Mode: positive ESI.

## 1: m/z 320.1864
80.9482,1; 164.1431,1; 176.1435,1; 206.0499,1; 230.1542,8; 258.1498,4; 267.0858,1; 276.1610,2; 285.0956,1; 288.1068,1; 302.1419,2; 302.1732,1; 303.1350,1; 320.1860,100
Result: Best ion formula, uncertain: C18H26NO4+. Observed at 0.8 min.
Peak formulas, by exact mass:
  320.1860 = C18H26NO4+ precursor
  258.1498 = C16H20NO2+ (C2H6O2 lost)
  230.1542 = C15H20NO+ (C3H6O3 lost)
  176.1435 = C12H18N+ (C6H8O4 lost)
  164.1431 = C11H18N+ (C7H8O4 lost)

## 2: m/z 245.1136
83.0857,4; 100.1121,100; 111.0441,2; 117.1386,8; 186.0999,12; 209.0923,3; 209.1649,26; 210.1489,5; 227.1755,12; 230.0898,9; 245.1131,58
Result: [M+H]+ of C10H16N2O5, probably Palythine, COC1=C(NCC(=O)O)CC(O)(CO)CC1=N. Observed at 0.8 min.
Structure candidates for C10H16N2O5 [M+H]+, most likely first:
  Palythine, COC1=C(NCC(=O)O)CC(O)(CO)CC1=N 0.72
  something else 0.28
Peak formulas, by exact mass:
  245.1131 = C10H17N2O5+ precursor
  100.1121 = C6H14N+ (C4H3NO5 lost)
  83.0857 = C6H11+ (C4H6N2O5 lost)

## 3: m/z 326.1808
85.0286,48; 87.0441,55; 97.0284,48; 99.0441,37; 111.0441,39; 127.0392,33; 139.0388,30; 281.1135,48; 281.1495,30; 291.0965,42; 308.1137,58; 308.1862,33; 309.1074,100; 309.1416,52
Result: By mass alone: 111.0441 C6H7O2+, 99.0441 C5H7O2+, 97.0284 C5H5O2+, 87.0441 C4H7O2+, 85.0286 C4H5O2+. Observed at 1.2 min.

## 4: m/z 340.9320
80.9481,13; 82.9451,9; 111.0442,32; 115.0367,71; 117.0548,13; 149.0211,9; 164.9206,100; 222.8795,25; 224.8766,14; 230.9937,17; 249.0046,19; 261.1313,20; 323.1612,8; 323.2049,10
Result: Likely inorganic or metal-containing ion. A better scan would help confirm this. Observed at 0.6 min.

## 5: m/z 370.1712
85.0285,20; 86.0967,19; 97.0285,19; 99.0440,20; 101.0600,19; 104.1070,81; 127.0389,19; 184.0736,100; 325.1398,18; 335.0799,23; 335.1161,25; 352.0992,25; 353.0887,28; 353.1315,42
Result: By mass alone: 127.0389 C6H7O3+, 104.1070 C5H14NO+, 101.0600 C5H9O2+, 99.0440 C5H7O2+, 97.0285 C5H5O2+, 86.0967 C5H12N+, 85.0285 C4H5O2+. Commonly read as 104.1070 (choline), though other structures fit. Observed at 1.3 min.

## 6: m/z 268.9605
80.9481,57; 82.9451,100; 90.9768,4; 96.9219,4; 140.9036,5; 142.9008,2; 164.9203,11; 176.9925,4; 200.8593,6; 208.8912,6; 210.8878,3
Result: Likely inorganic or metal-containing ion. Observed at 0.6 min.

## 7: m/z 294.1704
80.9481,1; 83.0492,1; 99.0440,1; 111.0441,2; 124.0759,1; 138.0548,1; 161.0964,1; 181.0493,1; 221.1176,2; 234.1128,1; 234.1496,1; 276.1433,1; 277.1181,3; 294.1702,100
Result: Best ion formula, uncertain: C16H24NO4+. Observed at 0.8 min.
Peak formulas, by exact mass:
  294.1702 = C16H24NO4+ precursor
  234.1496 = C14H20NO2+ (C2H4O2 lost)
  234.1128 = C13H16NO3+ (C3H8O lost)
  221.1176 = C13H17O3+ (C3H7NO lost)
  181.0493 = C9H9O4+ (C7H15N lost)
  161.0964 = C11H13O+ (C5H11NO3 lost)
  138.0548 = C7H8NO2+ (C9H16O2 lost)
  124.0759 = C7H10NO+ (C9H14O3 lost)
  111.0441 = C6H7O2+ (C10H17NO2 lost)
  99.0440 = C5H7O2+ (C11H17NO2 lost)
  83.0492 = C5H7O+

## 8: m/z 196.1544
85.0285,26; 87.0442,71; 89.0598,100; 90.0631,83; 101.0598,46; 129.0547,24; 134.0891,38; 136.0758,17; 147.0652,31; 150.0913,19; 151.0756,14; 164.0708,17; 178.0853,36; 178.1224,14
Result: Best ion formula, uncertain: C8H22NO4+. Observed at 1.1 min.

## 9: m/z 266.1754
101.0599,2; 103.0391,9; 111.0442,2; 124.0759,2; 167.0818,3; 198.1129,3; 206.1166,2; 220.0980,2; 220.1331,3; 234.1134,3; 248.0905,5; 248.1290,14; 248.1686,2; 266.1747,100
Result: Best ion formula, uncertain: C15H24NO3+. Observed at 0.7 min.

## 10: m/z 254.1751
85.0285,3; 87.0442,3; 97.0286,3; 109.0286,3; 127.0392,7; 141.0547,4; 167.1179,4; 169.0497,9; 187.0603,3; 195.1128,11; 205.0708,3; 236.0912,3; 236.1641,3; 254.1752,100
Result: Ion formula C14H24NO3+; adduct and structure open. Another ion of the same compound would help confirm this. Observed at 1.1 min.
Peak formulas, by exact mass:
  254.1752 = C14H24NO3+ precursor
  236.1641 = C14H22NO2+ (H2O lost)
  141.0547 = C7H9O3+ (C7H15N lost)
  127.0392 = C6H7O3+ (C8H17N lost)
  109.0286 = C6H5O2+ (C8H19NO lost)
  97.0286 = C5H5O2+ (C9H19NO lost)
  87.0442 = C4H7O2+ (C10H17NO lost)
  85.0285 = C4H5O2+ (C10H19NO lost)

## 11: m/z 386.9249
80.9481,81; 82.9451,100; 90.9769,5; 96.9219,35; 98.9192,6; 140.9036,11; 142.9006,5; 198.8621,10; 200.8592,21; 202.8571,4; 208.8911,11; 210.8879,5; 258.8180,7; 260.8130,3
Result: Likely inorganic or metal-containing ion. Observed at 0.6 min.

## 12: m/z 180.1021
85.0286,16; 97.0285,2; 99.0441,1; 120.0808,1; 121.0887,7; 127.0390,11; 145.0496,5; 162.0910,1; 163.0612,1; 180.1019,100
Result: By mass alone: 162.0910 C10H12NO+, 99.0441 C5H7O2+, 97.0285 C5H5O2+, 85.0286 C4H5O2+. Observed at 0.9 min.

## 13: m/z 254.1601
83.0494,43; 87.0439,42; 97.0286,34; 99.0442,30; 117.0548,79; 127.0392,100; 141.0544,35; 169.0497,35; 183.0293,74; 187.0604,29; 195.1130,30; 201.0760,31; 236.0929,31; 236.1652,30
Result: Best ion formula, uncertain: C10H24NO6+. This spectrum alone may not be enough to confirm it. Observed at 0.8 min.
Peak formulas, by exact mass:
  141.0544 = C7H9O3+ (C3H15NO3 lost)
  127.0392 = C6H7O3+ (C4H17NO3 lost)
  117.0548 = C5H9O3+ (C5H15NO3 lost)
  99.0442 = C5H7O2+ (C5H17NO4 lost)
  97.0286 = C5H5O2+ (C5H19NO4 lost)
  87.0439 = C4H7O2+ (C6H17NO4 lost)
  83.0494 = C5H7O+ (C5H17NO5 lost)

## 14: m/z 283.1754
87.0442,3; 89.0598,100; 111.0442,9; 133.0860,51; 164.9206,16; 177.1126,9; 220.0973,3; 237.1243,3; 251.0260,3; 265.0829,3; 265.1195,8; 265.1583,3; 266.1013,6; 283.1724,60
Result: Tentative formulas, best first: C12H27O7+ 0.62. If right, neutral C12H26O7, [M+H]+. If C12H27O7+: peaks explained: 177.1126 C8H17O4+, 133.0860 C6H13O3+, 111.0442 C6H7O2+, 89.0598 C4H9O2+. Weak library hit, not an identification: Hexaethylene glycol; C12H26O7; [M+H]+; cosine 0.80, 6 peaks. Observed at 0.7 min.

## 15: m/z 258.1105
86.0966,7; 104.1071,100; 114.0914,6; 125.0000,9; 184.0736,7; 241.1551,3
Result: Tentative formulas, best first: C8H21NO6P+ 0.56; C10H21KNO4+ 0.13. If C8H21NO6P+: peaks explained: 184.0736 C5H15NO4P+, 125.0000 C2H6O4P+, 114.0914 C6H12NO+, 104.1071 C5H14NO+, 86.0966 C5H12N+. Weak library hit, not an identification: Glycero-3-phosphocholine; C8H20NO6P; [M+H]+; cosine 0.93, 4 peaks. Observed at 0.7 min.

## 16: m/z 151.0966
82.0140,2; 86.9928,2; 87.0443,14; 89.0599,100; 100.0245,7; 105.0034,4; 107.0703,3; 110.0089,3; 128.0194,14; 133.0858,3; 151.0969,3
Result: [M+H]+ of C6H14O4, probably Triethylene glycol, OCCOCCOCCO. Likely class: Organooxygen compounds. Observed at 1.0 min.
Structure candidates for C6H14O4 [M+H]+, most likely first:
  Triethylene glycol, OCCOCCOCCO 0.80
  something else 0.20
Peak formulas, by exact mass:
  151.0969 = C6H15O4+ precursor
  89.0599 = C4H9O2+ (*CCOCCO)
  87.0443 = C4H7O2+ (C2H8O2 lost)

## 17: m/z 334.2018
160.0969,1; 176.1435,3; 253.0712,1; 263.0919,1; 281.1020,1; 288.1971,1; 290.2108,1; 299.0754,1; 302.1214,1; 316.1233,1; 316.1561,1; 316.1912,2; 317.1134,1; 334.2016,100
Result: Best ion formula, uncertain: C19H28NO4+. Observed at 0.8 min.
Peak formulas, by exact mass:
  334.2016 = C19H28NO4+ precursor
  316.1912 = C19H26NO3+ (H2O lost)
  290.2108 = C18H28NO2+ (CO2 lost)
  176.1435 = C12H18N+ (C7H10O4 lost)
  160.0969 = C7H14NO3+ (C12H14O lost)

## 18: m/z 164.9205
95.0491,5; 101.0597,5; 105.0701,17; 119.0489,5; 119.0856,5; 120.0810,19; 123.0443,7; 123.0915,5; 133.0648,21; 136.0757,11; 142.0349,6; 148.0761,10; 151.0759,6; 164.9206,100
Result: No confident match or formula. Observed at 0.7 min.

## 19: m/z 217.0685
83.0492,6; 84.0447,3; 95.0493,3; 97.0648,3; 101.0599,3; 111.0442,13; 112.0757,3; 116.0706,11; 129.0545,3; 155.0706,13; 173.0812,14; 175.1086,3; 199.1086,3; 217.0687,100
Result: By mass alone: 112.0757 C6H10NO+, 101.0599 C5H9O2+, 84.0447 C4H6NO+. Commonly read as 84.0447 (glutamate or glutamine fragment), though other structures fit. Observed at 0.9 min.

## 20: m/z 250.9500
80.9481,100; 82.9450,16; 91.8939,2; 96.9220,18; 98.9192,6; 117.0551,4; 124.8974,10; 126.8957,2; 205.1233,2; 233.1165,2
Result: Likely inorganic or metal-containing ion. Observed at 0.6 min.

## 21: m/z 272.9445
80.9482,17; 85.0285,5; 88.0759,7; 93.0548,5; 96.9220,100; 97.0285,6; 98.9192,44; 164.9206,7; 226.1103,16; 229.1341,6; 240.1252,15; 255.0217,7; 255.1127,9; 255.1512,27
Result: Likely inorganic or metal-containing ion. A better scan would help confirm this. Observed at 0.6 min.

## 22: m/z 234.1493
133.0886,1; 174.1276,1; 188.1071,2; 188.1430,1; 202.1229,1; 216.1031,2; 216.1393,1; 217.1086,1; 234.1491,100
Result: Ion formula C14H20NO2+; adduct and structure open. Observed at 0.7 min.
Peak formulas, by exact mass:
  234.1491 = C14H20NO2+ precursor
  216.1393 = C14H18NO+ (H2O lost)
  202.1229 = C13H16NO+ (CH4O lost)
  188.1430 = C13H18N+ (CH2O2 lost)
  188.1071 = C12H14NO+ (C2H6O lost)
  174.1276 = C12H16N+ (C2H4O2 lost)

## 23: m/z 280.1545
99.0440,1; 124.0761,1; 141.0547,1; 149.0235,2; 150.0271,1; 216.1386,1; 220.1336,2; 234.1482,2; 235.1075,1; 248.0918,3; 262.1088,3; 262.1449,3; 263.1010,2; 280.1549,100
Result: Best ion formula, uncertain: C15H22NO4+. Observed at 1.3 min.
Peak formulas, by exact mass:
  280.1549 = C15H22NO4+ precursor
  262.1449 = C15H20NO3+ (H2O lost)
  234.1482 = C14H20NO2+ (CH2O2 lost)
  220.1336 = C13H18NO2+ (C2H4O2 lost)
  216.1386 = C14H18NO+ (CH2O2 + H2O lost)
  149.0235 = C8H5O3+ (C7H17NO lost)
  141.0547 = C7H9O3+ (C8H13NO lost)
  124.0761 = C7H10NO+ (C8H12O3 lost)
  99.0440 = C5H7O2+ (C10H15NO2 lost)

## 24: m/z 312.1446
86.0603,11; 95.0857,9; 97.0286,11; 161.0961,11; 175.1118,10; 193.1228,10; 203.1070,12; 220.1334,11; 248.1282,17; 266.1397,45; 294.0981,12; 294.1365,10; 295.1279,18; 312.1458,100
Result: [M+H]+ of C15H21NO6; a weak lead is Domoic acid, CC(=CC=CC(C)C(=O)O)C1CNC(C(=O)O)C1CC(=O)O or something close to it. Observed at 0.8 min.
Structure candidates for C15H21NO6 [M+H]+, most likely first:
  Domoic acid, CC(=CC=CC(C)C(=O)O)C1CNC(C(=O)O)C1CC(=O)O 0.35
  something else 0.65
Peak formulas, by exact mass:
  312.1458 = C15H22NO6+ precursor
  266.1397 = C14H20NO4+ (CH2O2 lost)
  248.1282 = C14H18NO3+ (CH2O2 + H2O lost)
  220.1334 = C13H18NO2+ (C2H4O4 lost)
  203.1070 = C13H15O2+ (C2H7NO4 lost)
  193.1228 = C12H17O2+ (C3H5NO4 lost)
  175.1118 = C12H15O+ (C3H7NO5 lost)
  161.0961 = C11H13O+ (C4H9NO5 lost)
  97.0286 = C5H5O2+
  95.0857 = C7H11+
  86.0603 = C4H8NO+

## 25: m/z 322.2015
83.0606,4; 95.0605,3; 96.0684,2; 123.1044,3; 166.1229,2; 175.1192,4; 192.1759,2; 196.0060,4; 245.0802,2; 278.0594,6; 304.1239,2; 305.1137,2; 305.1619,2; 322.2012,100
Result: Best ion formula, uncertain: C18H28NO4+. A better scan would help confirm this. Observed at 1.4 min.

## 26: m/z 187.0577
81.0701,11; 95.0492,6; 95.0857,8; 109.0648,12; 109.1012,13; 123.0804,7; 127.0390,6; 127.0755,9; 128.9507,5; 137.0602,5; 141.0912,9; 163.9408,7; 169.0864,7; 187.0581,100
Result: Best ion formula, uncertain: C6H12NaO5+. Observed at 0.9 min.

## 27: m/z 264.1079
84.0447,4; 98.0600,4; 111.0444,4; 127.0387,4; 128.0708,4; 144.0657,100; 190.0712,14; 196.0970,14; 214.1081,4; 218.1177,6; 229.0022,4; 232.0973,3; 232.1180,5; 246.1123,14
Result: Ion C10H18NO7+, likely [M+H]+ of C10H17NO7; structure open. Observed at 1.4 min.
Structure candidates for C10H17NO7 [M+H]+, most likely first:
  CC(O)C(NC(CCCC(=O)O)C(=O)O)C(=O)O 0.09
  2-acetamido-5-(2,3-dihydroxypropoxy)-5-oxopentanoic acid, CC(=O)NC(CCC(=O)OCC(O)CO)C(=O)O 0.08
  something else 0.83
Peak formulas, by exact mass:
  190.0712 = C7H12NO5+ (C3H6O2 lost)
  144.0657 = C6H10NO3+ (C4H8O4 lost)
  127.0387 = C6H7O3+ (C4H11NO4 lost)

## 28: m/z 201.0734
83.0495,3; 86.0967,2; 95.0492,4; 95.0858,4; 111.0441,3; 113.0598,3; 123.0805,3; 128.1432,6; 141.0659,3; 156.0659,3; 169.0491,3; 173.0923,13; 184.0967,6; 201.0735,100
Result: By mass alone: 156.0659 C7H10NO3+, 141.0659 C6H9N2O2+. Observed at 1.0 min.

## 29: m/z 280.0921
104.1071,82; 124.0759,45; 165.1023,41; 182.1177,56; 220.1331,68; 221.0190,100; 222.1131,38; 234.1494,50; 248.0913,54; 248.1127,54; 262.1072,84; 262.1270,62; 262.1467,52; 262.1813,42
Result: Ion formula C8H20NNaO6P+; adduct and structure open. Another ion of the same compound would help confirm this. Observed at 0.7 min.

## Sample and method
Source given for the study: Ocean Environmental Samples
MS platform: Q Exactive
Method: Q Exactive
Study: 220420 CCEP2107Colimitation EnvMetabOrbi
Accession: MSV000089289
